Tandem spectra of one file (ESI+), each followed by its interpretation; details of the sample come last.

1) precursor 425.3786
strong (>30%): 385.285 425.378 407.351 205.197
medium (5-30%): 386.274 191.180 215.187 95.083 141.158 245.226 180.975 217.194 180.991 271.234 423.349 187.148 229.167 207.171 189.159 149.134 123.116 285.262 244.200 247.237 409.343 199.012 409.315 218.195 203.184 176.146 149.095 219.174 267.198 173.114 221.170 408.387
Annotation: The ion is C30H49O+. A better scan would help confirm this. Much of the strong signal is not assigned to this ion. Retention time: 8.2 min.

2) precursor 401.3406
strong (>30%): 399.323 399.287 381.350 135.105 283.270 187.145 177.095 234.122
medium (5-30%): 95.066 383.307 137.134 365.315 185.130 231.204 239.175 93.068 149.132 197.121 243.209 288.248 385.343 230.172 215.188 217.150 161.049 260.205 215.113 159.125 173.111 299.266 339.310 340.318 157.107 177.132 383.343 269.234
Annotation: By mass alone: 137.134 C10H17+. Retention time: 8.2 min.

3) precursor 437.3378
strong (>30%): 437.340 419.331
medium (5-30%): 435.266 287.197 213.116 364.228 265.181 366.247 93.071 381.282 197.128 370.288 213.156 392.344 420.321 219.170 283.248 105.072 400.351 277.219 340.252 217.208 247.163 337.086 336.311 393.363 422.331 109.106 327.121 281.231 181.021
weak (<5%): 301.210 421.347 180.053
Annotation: Ion formula probably C28H46NaO2+. This ion alone may not settle the call. Much of the strong signal is not assigned to this ion. Retention time: 8.2 min.

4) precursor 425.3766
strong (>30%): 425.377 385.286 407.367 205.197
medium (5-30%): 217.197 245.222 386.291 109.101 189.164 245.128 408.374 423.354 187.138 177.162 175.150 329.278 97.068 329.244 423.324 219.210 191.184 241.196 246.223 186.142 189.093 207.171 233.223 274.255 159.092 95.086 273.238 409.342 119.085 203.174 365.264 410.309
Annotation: Ion formula probably C30H49O+. Retention time: 8.2 min.

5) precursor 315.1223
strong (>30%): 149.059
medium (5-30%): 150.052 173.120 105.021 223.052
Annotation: Ion formula probably C18H19O5+. Retention time: 8.2 min.
Ranked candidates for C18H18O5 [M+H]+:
  Diethylene glycol dibenzoate, O=C(OCCOCCOC(=O)c1ccccc1)c1ccccc1 (0.20)
  something else (0.80)

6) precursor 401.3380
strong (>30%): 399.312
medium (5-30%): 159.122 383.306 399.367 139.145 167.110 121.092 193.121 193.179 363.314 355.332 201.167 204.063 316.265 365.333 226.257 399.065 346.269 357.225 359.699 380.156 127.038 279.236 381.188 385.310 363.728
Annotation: Ion formula probably C27H45O2+. A better scan would help confirm this. Much of the strong signal is not assigned to this ion. Retention time: 8.2 min.

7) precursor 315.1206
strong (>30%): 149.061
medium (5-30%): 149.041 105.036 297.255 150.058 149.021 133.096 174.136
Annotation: Ion formula probably C18H19O5+. A better scan would help confirm this. Much of the strong signal is not assigned to this ion. Retention time: 8.3 min.

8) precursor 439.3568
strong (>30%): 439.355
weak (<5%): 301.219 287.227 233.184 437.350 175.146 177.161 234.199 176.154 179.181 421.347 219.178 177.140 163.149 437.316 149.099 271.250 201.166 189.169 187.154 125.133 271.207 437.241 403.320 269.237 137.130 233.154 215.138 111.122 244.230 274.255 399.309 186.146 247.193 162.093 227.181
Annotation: Ion formula probably C30H47O2+. Retention time: 8.3 min.

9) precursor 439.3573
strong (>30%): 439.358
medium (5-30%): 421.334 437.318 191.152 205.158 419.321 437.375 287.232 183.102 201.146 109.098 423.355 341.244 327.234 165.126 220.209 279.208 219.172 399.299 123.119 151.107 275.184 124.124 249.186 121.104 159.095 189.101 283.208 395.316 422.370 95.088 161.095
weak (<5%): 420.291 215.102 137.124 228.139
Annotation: Ion formula probably C30H47O2+. Retention time: 8.3 min.

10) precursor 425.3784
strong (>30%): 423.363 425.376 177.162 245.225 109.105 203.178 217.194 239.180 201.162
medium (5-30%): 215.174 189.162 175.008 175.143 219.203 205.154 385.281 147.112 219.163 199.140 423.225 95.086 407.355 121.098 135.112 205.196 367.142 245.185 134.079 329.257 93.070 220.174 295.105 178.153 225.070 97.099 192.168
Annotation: Ion formula probably C30H49O+. Retention time: 8.3 min.

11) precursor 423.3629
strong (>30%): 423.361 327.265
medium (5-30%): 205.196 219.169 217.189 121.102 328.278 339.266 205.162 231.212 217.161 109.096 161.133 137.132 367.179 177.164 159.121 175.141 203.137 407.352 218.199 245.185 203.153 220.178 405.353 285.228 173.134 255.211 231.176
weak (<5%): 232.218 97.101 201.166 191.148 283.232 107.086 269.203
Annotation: C30H47O+; most likely C30H46O as [M+H]+. No structure assigned. A better scan would help confirm this. Retention time: 8.4 min.

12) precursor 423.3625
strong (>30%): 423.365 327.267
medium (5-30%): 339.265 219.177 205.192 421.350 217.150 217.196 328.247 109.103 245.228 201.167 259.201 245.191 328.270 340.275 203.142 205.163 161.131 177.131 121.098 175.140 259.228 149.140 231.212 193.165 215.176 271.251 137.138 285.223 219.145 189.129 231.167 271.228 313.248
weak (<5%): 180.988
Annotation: Ion formula probably C30H47O+. A better scan would help confirm this. Retention time: 8.4 min.

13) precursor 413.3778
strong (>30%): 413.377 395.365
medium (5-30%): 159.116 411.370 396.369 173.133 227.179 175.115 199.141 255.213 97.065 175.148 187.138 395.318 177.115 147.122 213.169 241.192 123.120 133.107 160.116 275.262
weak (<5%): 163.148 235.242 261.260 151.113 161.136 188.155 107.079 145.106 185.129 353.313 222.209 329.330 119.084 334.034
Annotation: Ion formula probably C29H49O+. Retention time: 8.4 min.
Ranked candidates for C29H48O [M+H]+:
  CC1=CCCC23CC24CCC2(C)C(C(C)CC(O)CC(C)C)CCC2(C)C4CCC13 (0.06)
  24-Methylenelophenol, C=C(CCC(C)C1CCC2C3=CCC4C(C)C(O)CCC4(C)C3CCC21C)C(C)C (0.06)
  something else (0.88)

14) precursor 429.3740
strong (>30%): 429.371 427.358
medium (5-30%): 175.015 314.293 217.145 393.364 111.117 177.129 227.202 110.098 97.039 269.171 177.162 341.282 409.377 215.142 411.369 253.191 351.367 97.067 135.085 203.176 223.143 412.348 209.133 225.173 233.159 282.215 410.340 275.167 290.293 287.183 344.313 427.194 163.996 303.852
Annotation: Ion formula probably C29H49O2+. A better scan would help confirm this. Retention time: 8.4 min.

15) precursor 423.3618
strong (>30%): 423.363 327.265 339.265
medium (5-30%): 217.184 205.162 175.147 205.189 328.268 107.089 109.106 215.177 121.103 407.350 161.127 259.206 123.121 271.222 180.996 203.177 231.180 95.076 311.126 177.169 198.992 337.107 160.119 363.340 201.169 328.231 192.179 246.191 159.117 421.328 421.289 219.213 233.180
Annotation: Ion formula probably C30H47O+. Much of the strong signal is not assigned to this ion. Retention time: 8.4 min.

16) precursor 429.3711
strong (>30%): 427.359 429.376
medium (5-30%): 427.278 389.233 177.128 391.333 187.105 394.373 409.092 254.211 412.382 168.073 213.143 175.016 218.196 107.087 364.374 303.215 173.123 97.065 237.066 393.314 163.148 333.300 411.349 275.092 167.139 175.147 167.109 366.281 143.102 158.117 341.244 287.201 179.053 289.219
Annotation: Ion formula probably C29H49O2+. A better scan would help confirm this. Retention time: 8.4 min.

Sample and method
Source: Homo sapiens
MS platform: maXis
Study design: Skin swabs from human donor bodies decomposing outdoors at three facilities across seasons were profiled by untargeted LC-MS/MS. The study links metabolite changes during decomposition with microbial communities and aims to support postmortem interval prediction.
This injection: clinical group: deceased; method: reverse phase C18, positive ESI, maXis II; extract: 80% methanol; treatment: decomposition of donor body outdoors; material: skin swab
Dataset: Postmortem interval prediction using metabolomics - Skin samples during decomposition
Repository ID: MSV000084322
